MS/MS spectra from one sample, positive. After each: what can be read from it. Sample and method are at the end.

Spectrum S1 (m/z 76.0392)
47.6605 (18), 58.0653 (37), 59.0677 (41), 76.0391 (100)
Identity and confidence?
Ion formula probably C2H6NO2+. Elutes at 19.0 min. CE 50.

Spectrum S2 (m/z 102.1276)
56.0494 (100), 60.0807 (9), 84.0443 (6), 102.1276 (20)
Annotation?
The ion is C6H16N+. The spectrum may be mixed. Elutes at 19.0 min. CE 50.

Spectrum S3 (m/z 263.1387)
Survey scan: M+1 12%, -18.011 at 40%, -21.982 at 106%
63.3312 (4), 65.5047 (4), 70.0650 (100, C4H8N+), 86.0964 (8, C5H12N+), 108.2009 (4), 189.8026 (4), 228.4084 (14), 239.5629 (4)
Annotation?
Ion formula probably C14H19N2O3+. (p = 0.52). Elutes at 19.0 min. CE 50.
Possible structures for C14H18N2O3 [M+H]+ (probability): Prolylyphenylalanine, O=C(O)C(Cc1ccccc1)NC(=O)C1CCCN1, p=0.27; something else, p=0.73

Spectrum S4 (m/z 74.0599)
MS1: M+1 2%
46.0651 (11, C2H8N+), 56.0494 (86, C3H6N+), 57.0334 (35, C3H5O+), 69.5230 (3), 74.0600 (100, precursor)
Best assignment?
Ion C3H8NO+, likely [M+H]+ of C3H7NO; structure open. (p = 0.89). Elutes at 18.9 min. CE 50.
Possible structures for C3H7NO [M+H]+ (probability): Aminoacetone, CC(=O)CN, p=0.39; Propanamide, CCC(N)=O, p=0.09; 2-aminoprop-2-en-1-ol, C=C(N)CO, p=0.03; something else, p=0.49

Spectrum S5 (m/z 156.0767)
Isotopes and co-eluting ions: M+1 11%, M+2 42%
71.0486 (8, C4H7O+), 83.0605 (12, C4H7N2+), 93.0447 (13, C5H5N2+), 110.0710 (100, C5H8N3+), 116.1492 (9)
What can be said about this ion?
Ion C6H10N3O2+, likely [M+H]+ of C6H9N3O2; structure open. (p = 0.83). Elutes at 19.0 min. CE 50.
Possible structures for C6H9N3O2 [M+H]+ (probability): histidine, NC(Cc1c[nH]cn1)C(=O)O, p=0.39; something else, p=0.61

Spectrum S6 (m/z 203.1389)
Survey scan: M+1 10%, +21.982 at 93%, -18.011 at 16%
86.0963 (100, C5H12N+), 101.3517 (19), 130.4489 (25), 135.0250 (19)
What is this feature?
The ion is C9H19N2O3+. This scan alone may not settle the call. (p = 0.97). Elutes at 18.9 min. CE 50.
Possible structures for C9H18N2O3 [M+H]+ (probability): Ala-Leu, CC(C)CC(NC(=O)C(C)N)C(=O)O, p=0.17; Leu-ala, CC(C)CC(N)C(=O)NC(C)C(=O)O, p=0.03; Ala-Ile, CCC(C)C(NC(=O)C(C)N)C(=O)O, p=0.03; something else, p=0.77

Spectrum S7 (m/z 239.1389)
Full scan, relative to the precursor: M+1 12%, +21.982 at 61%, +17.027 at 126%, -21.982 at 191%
70.0652 (47, C4H8N+), 74.8822 (22), 98.0603 (100, C5H8NO+), 98.0672 (20), 101.9240 (23), 195.0893 (21, C10H13NO3+•), 233.8034 (21), 239.1406 (29, precursor)
Best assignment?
Ion formula probably C12H19N2O3+. (p = 0.73). Elutes at 19.0 min. CE 50.

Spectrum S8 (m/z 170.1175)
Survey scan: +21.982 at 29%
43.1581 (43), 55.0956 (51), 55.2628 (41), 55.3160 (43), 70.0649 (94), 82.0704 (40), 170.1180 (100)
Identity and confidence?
The ion is C9H16NO2+. This scan alone may not settle the call. Some main peaks are unassigned, so the spectrum may be mixed. Elutes at 19.0 min. CE 50.

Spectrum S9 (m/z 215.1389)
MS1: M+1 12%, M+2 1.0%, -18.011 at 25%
70.0650 (100, C4H8N+)
Annotation?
Likely H-Pro-Val-OH, CC(C)C(NC(=O)C1CCCN1)C(=O)O or a close isomer (C10H18N2O3, [M+H]+). Likely class: Carboxylic acids and derivatives. (p = 0.77). Elutes at 18.9 min. CE 50.
Possible structures for C10H18N2O3 [M+H]+ (probability): H-Pro-Val-OH, CC(C)C(NC(=O)C1CCCN1)C(=O)O, p=0.77; something else, p=0.23

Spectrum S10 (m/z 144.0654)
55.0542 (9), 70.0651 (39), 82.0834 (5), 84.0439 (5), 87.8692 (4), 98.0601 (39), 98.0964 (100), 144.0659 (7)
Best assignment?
Ion C6H10NO3+, likely [M+H]+ of C6H9NO3; structure open. Some main peaks are unassigned, so the spectrum may be mixed. The spectrum may be mixed. Elutes at 18.9 min. CE 50.

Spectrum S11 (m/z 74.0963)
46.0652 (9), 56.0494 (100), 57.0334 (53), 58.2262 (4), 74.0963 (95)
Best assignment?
Ion formula probably C4H12N+. The spectrum may be mixed. Elutes at 18.9 min. CE 50.

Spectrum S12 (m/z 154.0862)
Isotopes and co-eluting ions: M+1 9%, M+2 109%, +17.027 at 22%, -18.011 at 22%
52.2234 (15), 52.9300 (16), 108.0810 (51, C7H10N+), 154.0853 (100, precursor)
Annotation?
Ion C8H12NO2+, likely [M+H]+ of C8H11NO2; structure open. This scan alone may not settle the call. (p = 0.72). Elutes at 18.9 min. CE 50.

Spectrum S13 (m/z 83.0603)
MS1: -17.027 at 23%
42.0337 (30, C2H4N+), 69.5495 (6), 83.0602 (100, precursor)
What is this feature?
The ion is C4H7N2+. This scan alone may not settle the call. (p = 0.98). Elutes at 18.9 min. CE 50.

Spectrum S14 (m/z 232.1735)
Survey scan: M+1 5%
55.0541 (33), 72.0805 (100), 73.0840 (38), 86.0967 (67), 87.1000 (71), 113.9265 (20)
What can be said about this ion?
[M+H]+ of C11H22N2O3; a weak lead is ValylIsoleucine, CCC(C)C(NC(=O)C(N)C(C)C)C(=O)O or something close to it. Likely class: Carboxylic acids and derivatives. What was isolated is the M+1 isotope of that ion. (p = 0.51). Elutes at 19.0 min. CE 50.

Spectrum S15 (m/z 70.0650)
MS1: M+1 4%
41.0385 (1, C3H5+), 43.0541 (1, C3H7+), 68.0493 (1), 70.0650 (100, precursor)
What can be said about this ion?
The ion is C4H8N+. May be an in-source fragment. (p = 0.99). Elutes at 18.9 min. CE 50.

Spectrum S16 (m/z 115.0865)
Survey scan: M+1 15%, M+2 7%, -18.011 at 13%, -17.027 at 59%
70.0651 (100, C4H8N+), 115.0865 (9, precursor)
Identity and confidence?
The ion is C5H11N2O+. Likely class: Carboxylic acids and derivatives. (p = 1.00). Elutes at 19.0 min. CE 50.
Possible structures (probability): 3-aminopiperidin-2-one, NC1CCCNC1=O as [M+H]+, p=0.27; Ornithine, NCCCC(N)C(=O)O as [M+H-H2O]+, p=0.27; prolinamide, NC(=O)C1CCCN1 as [M+H]+, p=0.07; something else, p=0.39

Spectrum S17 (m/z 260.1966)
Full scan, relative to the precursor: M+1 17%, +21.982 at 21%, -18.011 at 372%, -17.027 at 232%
62.4084 (15), 62.7248 (15), 67.4127 (13), 67.9311 (14), 84.0807 (100, C5H10N+), 102.0526 (15)
What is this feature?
Ion formula probably C12H26N3O3+. Likely class: Carboxylic acids and derivatives. (p = 0.71). Elutes at 18.9 min. CE 50.

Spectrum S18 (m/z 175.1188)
56.0504 (19, C3H6N+), 70.0651 (77, C4H8N+), 77.0446 (17), 84.0805 (80, C5H10N+), 112.0760 (100)
Which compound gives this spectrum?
Ion C6H15N4O2+, likely [M+H]+ of C6H14N4O2; structure open. (p = 0.73) The spectrum may be mixed. Elutes at 18.9 min. CE 50.
Possible structures for C6H14N4O2 [M+H]+ (probability): Arginine, NC(N)=NCCCC(N)C(=O)O, p=0.10; 2-amino-6-(aminodiazenyl)hexanoic acid, NN=NCCCCC(N)C(=O)O, p=0.06; something else, p=0.84

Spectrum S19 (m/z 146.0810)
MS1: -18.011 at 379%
57.0336 (100, C3H5O+), 58.0652 (87, C3H8N+), 99.8789 (62), 100.0213 (76), 146.0815 (87, precursor)
Identity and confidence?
Ion C6H12NO3+, likely [M+H]+ of C6H11NO3; structure open. (p = 0.78). Elutes at 18.9 min. CE 50.

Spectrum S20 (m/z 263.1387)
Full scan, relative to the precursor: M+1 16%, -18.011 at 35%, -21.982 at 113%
66.9316 (5), 70.0650 (100, C4H8N+), 86.0966 (5, C5H12N+)
Identity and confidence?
Ion C14H19N2O3+, likely [M+H]+ of C14H18N2O3; structure open. This scan alone may not settle the call. (p = 0.91). Elutes at 19.0 min. CE 50.
Possible structures for C14H18N2O3 [M+H]+ (probability): Prolylyphenylalanine, O=C(O)C(Cc1ccccc1)NC(=O)C1CCCN1, p=0.29; something else, p=0.71

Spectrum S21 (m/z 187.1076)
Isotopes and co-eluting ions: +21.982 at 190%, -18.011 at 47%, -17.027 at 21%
70.0651 (100, C4H8N+), 78.6166 (19), 89.9846 (18), 142.0856 (16, C7H12NO2+)
Annotation?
Ion C8H15N2O3+, likely [M+H]+ of C8H14N2O3; structure open. Likely class: Carboxylic acids and derivatives. (p = 0.84). Elutes at 19.0 min. CE 50.
Possible structures for C8H14N2O3 [M+H]+ (probability): Alanyl-proline, CC(N)C(=O)N1CCCC1C(=O)O, p=0.32; something else, p=0.68

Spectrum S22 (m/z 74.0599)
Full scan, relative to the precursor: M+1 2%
46.0651 (13, C2H8N+), 56.0494 (77, C3H6N+), 57.0334 (38, C3H5O+), 74.0600 (100, precursor)
Annotation?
Ion C3H8NO+, likely [M+H]+ of C3H7NO; structure open. (p = 0.89). Elutes at 19.0 min. CE 50.
Possible structures for C3H7NO [M+H]+ (probability): Aminoacetone, CC(=O)CN, p=0.39; Propanamide, CCC(N)=O, p=0.09; 2-aminoprop-2-en-1-ol, C=C(N)CO, p=0.03; something else, p=0.49

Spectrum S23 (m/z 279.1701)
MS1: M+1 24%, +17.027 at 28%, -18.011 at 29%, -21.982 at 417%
63.9627 (25), 70.0653 (38, C4H8N+), 86.0965 (65, C5H12N+), 103.0548 (29, C8H7+), 120.0809 (100, C8H10N+), 197.0574 (26), 212.2319 (23), 239.8676 (28)
What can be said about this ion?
[M+H]+ of C15H22N2O3; a weak lead is H-Ile-Phe, CCC(C)C(N)C(=O)NC(Cc1ccccc1)C(=O)O or something close to it. Likely class: Carboxylic acids and derivatives. (p = 0.53). Elutes at 19.0 min. CE 50.
Possible structures for C15H22N2O3 [M+H]+ (probability): H-Leu-Phe-OH, CC(C)CC(N)C(=O)NC(Cc1ccccc1)C(=O)O, p=0.11; H-Phe-Leu-OH, CC(C)CC(NC(=O)C(N)Cc1ccccc1)C(=O)O, p=0.04; H-Ile-Phe, CCC(C)C(N)C(=O)NC(Cc1ccccc1)C(=O)O, p=0.04; Phenylalanylisoleucine, CCC(C)C(NC(=O)C(N)Cc1ccccc1)C(=O)O, p=0.03; something else, p=0.78

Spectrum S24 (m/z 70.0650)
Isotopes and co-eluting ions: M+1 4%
43.0541 (1, C3H7+), 68.0494 (1), 70.0651 (100, precursor)
Annotation?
The ion is C4H8N+. (p = 0.99). Elutes at 19.0 min. CE 50.

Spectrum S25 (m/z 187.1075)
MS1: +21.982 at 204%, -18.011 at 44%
43.2601 (20), 49.5573 (25), 56.6831 (17), 70.0649 (100, C4H8N+), 80.6609 (20), 165.0842 (16)
Best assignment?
Ion C8H15N2O3+, likely [M+H]+ of C8H14N2O3; structure open. Likely class: Carboxylic acids and derivatives. This scan alone may not settle the call. (p = 0.79). Elutes at 18.9 min. CE 50.
Possible structures for C8H14N2O3 [M+H]+ (probability): Alanyl-proline, CC(N)C(=O)N1CCCC1C(=O)O, p=0.31; Methyl prolylglycinate, COC(=O)CNC(=O)C1CCCN1, p=0.04; something else, p=0.65

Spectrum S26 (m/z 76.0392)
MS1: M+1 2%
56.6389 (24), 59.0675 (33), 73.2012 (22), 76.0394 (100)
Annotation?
Ion formula probably C2H6NO2+. This scan alone may not settle the call. Elutes at 18.9 min. CE 50.

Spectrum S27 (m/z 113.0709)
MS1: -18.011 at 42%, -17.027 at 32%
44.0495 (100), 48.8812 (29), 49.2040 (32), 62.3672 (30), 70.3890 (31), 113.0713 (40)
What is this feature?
The ion is C5H9N2O+. This scan alone may not settle the call. Elutes at 19.0 min. CE 50.

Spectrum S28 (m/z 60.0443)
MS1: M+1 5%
42.0338 (8, C2H4N+), 43.0178 (42, C2H3O+), 60.0443 (100, precursor)
Best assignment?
[M+H]+ of C2H5NO; a weak lead is Acetamide, CC(N)=O or something close to it. Likely class: Carboximidic acids and derivatives. (p = 0.52). Elutes at 19.0 min. CE 50.
Possible structures for C2H5NO [M+H]+ (probability): Acetamide, CC(N)=O, p=0.48; something else, p=0.52

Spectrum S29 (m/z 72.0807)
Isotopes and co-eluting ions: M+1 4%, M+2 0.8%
55.0542 (91, C4H7+), 57.0573 (11), 72.0807 (100, precursor)
Identity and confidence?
The ion is C4H10N+. May be an in-source fragment. (p = 1.00). Elutes at 19.0 min. CE 50.

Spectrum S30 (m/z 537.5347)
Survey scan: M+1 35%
67.7291 (5), 70.3978 (5), 74.5879 (6), 92.3431 (6), 105.5147 (5), 114.4879 (5), 217.6534 (5), 228.4177 (40), 281.2959 (13, C18H37N2+), 282.2793 (100, C18H36NO+)
What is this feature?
[M+H]+ of C34H68N2O2; a weak lead is N-[2-(hexadecanoylamino)ethyl]hexadecanamide, CCCCCCCCCCCCCCCC(=O)NCCNC(=O)CCCCCCCCCCCCCCC or something close to it. Likely class: Fatty Acyls. (p = 0.53). Elutes at 19.0 min. CE 50.
Possible structures for C34H68N2O2 [M+H]+ (probability): N-[2-(hexadecanoylamino)ethyl]hexadecanamide, CCCCCCCCCCCCCCCC(=O)NCCNC(=O)CCCCCCCCCCCCCCC, p=0.53; 2-hexyl-N-[2-(2-hexyldecanoylamino)ethyl]decanamide, CCCCCCCCC(CCCCCC)C(=O)NCCNC(=O)C(CCCCCC)CCCCCCCC, p=0.08; something else, p=0.39

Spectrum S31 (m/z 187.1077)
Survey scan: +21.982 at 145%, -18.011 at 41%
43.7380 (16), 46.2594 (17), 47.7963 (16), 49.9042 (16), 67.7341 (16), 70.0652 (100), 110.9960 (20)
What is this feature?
Ion C8H15N2O3+, likely [M+H]+ of C8H14N2O3; structure open. Some main peaks are unassigned, so the spectrum may be mixed. Elutes at 18.8 min. CE 50.

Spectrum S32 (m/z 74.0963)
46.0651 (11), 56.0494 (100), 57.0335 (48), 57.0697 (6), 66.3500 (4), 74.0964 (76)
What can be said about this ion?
Ion C4H12N+, likely [M+H]+ of C4H11N; structure open. The spectrum may be mixed. Elutes at 19.0 min. CE 50.

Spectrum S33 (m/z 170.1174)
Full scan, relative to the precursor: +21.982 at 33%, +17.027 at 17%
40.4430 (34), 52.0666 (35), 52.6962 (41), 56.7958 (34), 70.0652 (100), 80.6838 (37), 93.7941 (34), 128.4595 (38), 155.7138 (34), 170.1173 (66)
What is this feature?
Ion C9H16NO2+, likely [M+H]+ of C9H15NO2; structure open. Some main peaks are unassigned, so the spectrum may be mixed. Elutes at 18.9 min. CE 50.

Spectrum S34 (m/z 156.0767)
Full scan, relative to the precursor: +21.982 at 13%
54.1172 (9), 56.5991 (8), 93.0449 (12, C5H5N2+), 110.0710 (100, C5H8N3+)
What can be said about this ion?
[M+H]+ of C6H9N3O2; a weak lead is histidine, NC(Cc1c[nH]cn1)C(=O)O or something close to it. Likely class: Carboxylic acids and derivatives. (p = 0.67). Elutes at 18.9 min. CE 50.
Possible structures for C6H9N3O2 [M+H]+ (probability): histidine, NC(Cc1c[nH]cn1)C(=O)O, p=0.40; something else, p=0.60

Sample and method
Organism or sample type: Escherichia coli
MS platform: Thermo Orbitrap Exploris 240
Time: 0 h
Dose: 4x MIC
Strain: clinical isolate
Material: culture supernatant
Project: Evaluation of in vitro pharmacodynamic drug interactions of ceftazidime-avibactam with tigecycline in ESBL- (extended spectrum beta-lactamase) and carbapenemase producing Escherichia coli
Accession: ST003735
